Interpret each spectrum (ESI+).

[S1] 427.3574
4-15% at m/z 166.089	220.149	371.297	231.143	425.314	85.097	299.288	99.035	226.143	155.143 [C10H19O+]	193.155	215.142 [C15H19O+]	205.115	125.093	401.091	133.098	191.107 [C12H15O2+]	287.234 [C20H31O+]	166.115	178.138.
>50% at m/z 427.358 [C29H47O2+ precursor]	165.090 [C10H13O2+].
What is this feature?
Tentative composition C29H47O2+. Observed at 322 s.
Ranked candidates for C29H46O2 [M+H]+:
- CC(C)=CCCC(C)=CCCC(C)CCCC1(C)CCc2c(C)c(O)c(C)c(C)c2O1 (0.32)
- Cc1c(C)c2c(c(C)c1O)CCC(C)(CCCC(C)CC=CC(C)C=CCC(C)C)O2 (0.05)
- other (0.63)

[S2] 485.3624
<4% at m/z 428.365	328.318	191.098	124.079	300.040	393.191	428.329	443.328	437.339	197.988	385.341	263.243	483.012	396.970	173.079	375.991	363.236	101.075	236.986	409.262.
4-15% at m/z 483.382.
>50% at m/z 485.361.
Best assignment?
Tentative composition C29H50NaO4+. Another ion of the same compound would help confirm this. Observed at 322 s.

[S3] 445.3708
4-15% at m/z 83.083	89.058	271.204 [C19H27O+]	218.190	271.236	283.879	215.185	359.293 [C24H39O2+]	427.275	445.370 [C29H49O3+ precursor]	271.115	179.103	188.153	193.124	239.112	257.185.
15-50% at m/z 443.341	205.123 [C13H17O2+]	428.352	429.334 [C28H45O3+].
>50% at m/z 427.360 [C29H47O2+]	165.089 [C10H13O2+].
Annotation?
C29H49O3+; most likely C29H48O3 as [M+H]+. No structure assigned. This scan alone may not settle the call. Observed at 322 s.

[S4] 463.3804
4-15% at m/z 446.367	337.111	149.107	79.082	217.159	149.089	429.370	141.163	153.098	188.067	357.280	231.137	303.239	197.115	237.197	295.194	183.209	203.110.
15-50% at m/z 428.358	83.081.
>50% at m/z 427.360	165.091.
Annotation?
Tentative composition C29H51O4+. This scan alone may not settle the call. Observed at 323 s.

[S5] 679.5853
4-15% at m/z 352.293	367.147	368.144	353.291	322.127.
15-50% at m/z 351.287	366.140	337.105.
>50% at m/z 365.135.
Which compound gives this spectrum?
Composition C40H80NaO6+; not identified further. Observed at 328 s.

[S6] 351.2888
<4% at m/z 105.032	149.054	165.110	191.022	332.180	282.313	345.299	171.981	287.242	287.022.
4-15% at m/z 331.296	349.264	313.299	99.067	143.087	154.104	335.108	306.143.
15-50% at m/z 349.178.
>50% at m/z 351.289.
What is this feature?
Composition C20H40NaO3+; not identified further. Another ion of the same compound would help confirm this. Observed at 329 s.

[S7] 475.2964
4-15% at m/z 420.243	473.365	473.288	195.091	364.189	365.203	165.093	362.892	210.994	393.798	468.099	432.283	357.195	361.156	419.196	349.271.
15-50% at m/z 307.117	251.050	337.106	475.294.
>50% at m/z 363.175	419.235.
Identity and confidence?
Composition C28H44O4P+; not identified further. This scan alone may not settle the call. Observed at 330 s.

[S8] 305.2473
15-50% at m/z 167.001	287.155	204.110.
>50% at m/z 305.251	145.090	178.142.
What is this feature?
Tentative composition C18H34NaO2+. Another ion of the same compound would help confirm this. Observed at 331 s.

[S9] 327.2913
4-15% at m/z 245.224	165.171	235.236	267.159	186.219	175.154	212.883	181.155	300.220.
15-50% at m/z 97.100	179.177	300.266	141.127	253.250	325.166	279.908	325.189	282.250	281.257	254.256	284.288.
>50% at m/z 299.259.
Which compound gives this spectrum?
Composition C20H39O3+; not identified further. This scan alone may not settle the call. Observed at 331 s.

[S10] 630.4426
4-15% at m/z 273.186 [C18H25O2+]	563.380 [C35H51N2O4+]	389.249	87.042	115.071	447.308 [C27H43O5+]	118.089	331.208 [C17H31O6+].
15-50% at m/z 175.131 [C9H19O3+]	157.102 [C12H13+]	233.172	505.339	81.026	99.076	627.434	177.121 [C7H17N2O3+]	291.203	371.104.
>50% at m/z 186.123 [C8H16N3O2+]	117.089	215.141 [C15H19O+]	244.167 [C16H22NO+].
Identity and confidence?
Tentative composition C36H60N3O6+. This spectrum alone may not be enough to confirm it. Observed at 333 s.

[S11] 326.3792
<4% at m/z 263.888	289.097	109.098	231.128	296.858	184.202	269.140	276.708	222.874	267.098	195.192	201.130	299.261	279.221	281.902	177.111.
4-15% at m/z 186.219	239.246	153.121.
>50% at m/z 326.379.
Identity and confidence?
[M]+ of C22H48N; a weak lead is Didecyl-dimethylammonium, CCCCCCCCCC[N+](C)(C)CCCCCCCCCC or something close to it. Observed at 334 s.

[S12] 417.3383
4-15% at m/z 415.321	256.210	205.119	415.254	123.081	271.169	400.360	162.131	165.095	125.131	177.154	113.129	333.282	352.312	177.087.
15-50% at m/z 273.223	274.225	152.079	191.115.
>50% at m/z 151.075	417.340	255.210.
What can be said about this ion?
Low-mass fragments fit 125.131 C9H17+. Ranked ion formulas (unconfirmed): C27H45O3+ (53% of fragment height). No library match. Observed at 334 s.

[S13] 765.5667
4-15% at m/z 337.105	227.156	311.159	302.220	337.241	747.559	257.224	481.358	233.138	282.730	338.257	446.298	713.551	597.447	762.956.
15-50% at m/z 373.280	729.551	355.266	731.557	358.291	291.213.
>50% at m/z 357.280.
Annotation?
Tentative composition C48H77O7+. Observed at 335 s.

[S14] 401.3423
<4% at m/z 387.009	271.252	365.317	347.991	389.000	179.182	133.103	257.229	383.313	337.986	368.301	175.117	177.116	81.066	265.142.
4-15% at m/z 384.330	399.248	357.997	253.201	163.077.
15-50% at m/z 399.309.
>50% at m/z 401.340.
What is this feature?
Tentative composition C27H45O2+. This scan alone may not settle the call. Observed at 347 s.

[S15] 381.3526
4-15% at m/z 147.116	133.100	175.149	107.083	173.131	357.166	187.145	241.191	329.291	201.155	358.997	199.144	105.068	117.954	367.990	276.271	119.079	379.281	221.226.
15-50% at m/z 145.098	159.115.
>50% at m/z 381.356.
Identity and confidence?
Low-mass fragments fit 119.079 C4H11N2O2+. No confident formula. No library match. Observed at 349 s.

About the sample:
Sample origin: Homo sapiens
MS platform: maXis
Sample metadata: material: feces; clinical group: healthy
Study: DrugMetabolism
Accession: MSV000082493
